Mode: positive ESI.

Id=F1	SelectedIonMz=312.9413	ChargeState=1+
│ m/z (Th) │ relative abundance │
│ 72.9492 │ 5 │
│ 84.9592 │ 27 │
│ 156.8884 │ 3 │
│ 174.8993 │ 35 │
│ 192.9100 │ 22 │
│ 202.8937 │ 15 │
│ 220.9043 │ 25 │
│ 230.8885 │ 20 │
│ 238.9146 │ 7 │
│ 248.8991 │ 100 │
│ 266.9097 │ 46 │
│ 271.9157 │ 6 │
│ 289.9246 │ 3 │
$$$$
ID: Likely inorganic or metal-containing ion. Estimated probability 0.80. RT = 872 s

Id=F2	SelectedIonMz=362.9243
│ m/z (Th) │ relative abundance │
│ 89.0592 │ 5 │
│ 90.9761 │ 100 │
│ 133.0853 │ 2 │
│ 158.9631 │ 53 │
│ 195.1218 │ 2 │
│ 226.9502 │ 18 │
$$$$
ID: Reads as salt cluster ion (C5H5O10Na6+). Estimated probability 0.94. RT = 869 s

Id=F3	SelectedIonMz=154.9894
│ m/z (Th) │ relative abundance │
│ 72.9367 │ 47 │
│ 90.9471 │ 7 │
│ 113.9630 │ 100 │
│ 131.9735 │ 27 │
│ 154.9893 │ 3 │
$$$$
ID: Likely inorganic or metal-containing ion. Estimated probability 0.80. RT = 872 s

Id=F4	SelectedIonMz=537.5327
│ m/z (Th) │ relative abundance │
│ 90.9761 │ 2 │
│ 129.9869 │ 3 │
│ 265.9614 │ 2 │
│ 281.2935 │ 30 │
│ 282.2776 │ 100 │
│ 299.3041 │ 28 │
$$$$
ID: [M+H]+ of C34H68N2O2; probably N-[2-(hexadecanoylamino)ethyl]hexadecanamide, CCCCCCCCCCCCCCCC(=O)NCCNC(=O)CCCCCCCCCCCCCCC or a near isomer. Estimated probability 0.73. RT = 868 s.
Structure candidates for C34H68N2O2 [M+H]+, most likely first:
- N-[2-(hexadecanoylamino)ethyl]hexadecanamide, CCCCCCCCCCCCCCCC(=O)NCCNC(=O)CCCCCCCCCCCCCCC 0.73
- 2-hexyl-N-[2-(2-hexyldecanoylamino)ethyl]decanamide, CCCCCCCCC(CCCCCC)C(=O)NCCNC(=O)C(CCCCCC)CCCCCCCC 0.04
- not listed 0.23

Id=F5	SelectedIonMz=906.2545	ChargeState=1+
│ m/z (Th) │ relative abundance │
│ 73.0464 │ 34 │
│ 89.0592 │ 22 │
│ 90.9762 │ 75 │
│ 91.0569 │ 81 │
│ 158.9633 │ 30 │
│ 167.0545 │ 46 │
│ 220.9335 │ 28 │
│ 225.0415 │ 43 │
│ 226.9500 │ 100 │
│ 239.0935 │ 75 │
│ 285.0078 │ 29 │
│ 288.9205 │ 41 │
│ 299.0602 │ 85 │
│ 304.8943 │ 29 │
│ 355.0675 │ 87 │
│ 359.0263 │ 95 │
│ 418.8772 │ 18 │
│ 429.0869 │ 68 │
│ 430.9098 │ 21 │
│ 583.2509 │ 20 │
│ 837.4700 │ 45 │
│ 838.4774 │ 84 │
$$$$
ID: Likely siloxane background ion. Estimated probability 0.95. RT = 870 s

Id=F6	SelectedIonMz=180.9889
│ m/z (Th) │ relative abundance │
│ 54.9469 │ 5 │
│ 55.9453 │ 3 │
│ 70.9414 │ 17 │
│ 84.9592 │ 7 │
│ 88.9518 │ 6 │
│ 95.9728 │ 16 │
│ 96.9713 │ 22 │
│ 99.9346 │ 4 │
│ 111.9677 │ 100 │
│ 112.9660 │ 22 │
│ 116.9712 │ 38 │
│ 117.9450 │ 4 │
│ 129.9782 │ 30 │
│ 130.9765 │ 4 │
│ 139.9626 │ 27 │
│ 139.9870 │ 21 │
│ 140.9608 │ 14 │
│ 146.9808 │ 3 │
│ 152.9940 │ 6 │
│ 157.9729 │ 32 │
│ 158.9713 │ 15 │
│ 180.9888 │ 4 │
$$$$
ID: Likely inorganic or metal-containing ion. Estimated probability 0.80. RT = 871 s

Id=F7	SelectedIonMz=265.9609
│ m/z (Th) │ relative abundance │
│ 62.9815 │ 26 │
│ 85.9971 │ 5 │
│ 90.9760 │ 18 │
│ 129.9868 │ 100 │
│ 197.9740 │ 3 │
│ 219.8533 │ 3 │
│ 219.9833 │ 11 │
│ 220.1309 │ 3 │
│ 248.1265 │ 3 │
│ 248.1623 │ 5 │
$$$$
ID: Likely inorganic or metal-containing ion. Estimated probability 0.80. RT = 869 s

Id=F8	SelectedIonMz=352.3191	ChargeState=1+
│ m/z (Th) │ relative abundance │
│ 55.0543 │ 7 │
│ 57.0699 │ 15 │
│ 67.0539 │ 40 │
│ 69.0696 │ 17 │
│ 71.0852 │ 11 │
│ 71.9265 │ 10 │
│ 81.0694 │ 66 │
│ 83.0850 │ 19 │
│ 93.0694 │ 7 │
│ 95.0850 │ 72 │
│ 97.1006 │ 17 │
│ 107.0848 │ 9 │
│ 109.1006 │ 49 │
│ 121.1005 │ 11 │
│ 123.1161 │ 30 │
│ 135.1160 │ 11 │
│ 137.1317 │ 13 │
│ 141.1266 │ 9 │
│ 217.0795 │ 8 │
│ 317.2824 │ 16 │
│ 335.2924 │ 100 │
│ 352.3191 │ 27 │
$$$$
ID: Mass differences fit NH3 to 335.2924, H2O + NH3 to 317.2824. A weak lead: FA 22:3, C22H38O2, [M+NH4]+. Estimated probability 0.51. RT = 868 s

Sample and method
Source given for the study: environmental samples
Method: laboratory 30
Extract: PPL solid-phase extraction
Material: algae extract 15% in marine DOM
Data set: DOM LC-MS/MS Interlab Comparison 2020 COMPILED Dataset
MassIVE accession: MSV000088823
